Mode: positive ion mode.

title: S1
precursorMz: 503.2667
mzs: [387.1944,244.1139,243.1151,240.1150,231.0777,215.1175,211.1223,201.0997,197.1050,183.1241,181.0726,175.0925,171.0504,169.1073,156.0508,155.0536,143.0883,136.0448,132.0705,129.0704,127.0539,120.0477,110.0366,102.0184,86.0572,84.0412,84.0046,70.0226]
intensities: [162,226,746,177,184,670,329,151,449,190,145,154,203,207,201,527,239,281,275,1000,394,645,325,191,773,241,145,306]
By mass alone: 127.0539 C10H7+, 102.0184 C3H4NO3+. Eluted at 156 s.

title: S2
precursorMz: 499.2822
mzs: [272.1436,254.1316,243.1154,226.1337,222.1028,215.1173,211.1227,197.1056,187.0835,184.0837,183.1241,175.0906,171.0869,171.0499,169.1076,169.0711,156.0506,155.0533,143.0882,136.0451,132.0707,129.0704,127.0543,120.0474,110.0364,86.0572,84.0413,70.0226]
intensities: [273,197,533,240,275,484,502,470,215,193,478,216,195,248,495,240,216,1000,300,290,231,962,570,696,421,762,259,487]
By mass alone: 171.0869 C6H11N4O2+, 169.1076 C7H13N4O+, 127.0543 C10H7+. Eluted at 157 s.

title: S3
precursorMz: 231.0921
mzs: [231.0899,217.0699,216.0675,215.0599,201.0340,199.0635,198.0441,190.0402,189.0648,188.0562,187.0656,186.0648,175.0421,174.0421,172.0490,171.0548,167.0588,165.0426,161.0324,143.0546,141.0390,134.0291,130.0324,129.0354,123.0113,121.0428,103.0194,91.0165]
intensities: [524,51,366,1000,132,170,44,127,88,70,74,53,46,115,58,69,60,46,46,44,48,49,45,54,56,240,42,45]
Ranked ion formulas (unconfirmed): C8H15N4O2S+, score 0.21. Eluted at 185 s.

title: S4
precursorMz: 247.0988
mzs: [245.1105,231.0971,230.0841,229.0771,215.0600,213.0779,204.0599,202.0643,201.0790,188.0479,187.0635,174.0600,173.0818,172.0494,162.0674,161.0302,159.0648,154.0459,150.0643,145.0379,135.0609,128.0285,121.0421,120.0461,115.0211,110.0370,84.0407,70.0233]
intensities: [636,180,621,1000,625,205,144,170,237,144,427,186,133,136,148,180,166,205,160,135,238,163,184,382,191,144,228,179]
No annotation. Eluted at 206 s.

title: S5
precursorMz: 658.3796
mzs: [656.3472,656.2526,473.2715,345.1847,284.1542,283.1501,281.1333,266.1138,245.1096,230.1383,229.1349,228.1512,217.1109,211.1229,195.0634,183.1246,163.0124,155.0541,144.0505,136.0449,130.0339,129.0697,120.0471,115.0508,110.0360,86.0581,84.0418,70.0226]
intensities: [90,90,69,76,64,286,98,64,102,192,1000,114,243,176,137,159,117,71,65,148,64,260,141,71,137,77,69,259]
Unassigned. Eluted at 234 s.

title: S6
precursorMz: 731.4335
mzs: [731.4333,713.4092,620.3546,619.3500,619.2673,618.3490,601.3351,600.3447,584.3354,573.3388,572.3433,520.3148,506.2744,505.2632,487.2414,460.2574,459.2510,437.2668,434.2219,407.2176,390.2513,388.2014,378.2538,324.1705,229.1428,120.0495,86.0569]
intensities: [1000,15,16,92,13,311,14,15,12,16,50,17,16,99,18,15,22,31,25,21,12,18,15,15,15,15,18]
Ranked ion formulas (unconfirmed): C36H63N2O13+, score 0.11. Eluted at 277 s.

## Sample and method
Source: Paenibacillus
Acquired on: impact HD
Preparation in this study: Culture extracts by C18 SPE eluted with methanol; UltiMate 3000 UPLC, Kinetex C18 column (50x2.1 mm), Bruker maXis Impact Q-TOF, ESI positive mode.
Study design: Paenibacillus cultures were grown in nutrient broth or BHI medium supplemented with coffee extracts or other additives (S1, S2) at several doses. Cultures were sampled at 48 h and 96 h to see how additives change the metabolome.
Run details: material: bacterial culture extract; medium: Nutrient Broth; time: 96 h; treatment: coffee extract
Title: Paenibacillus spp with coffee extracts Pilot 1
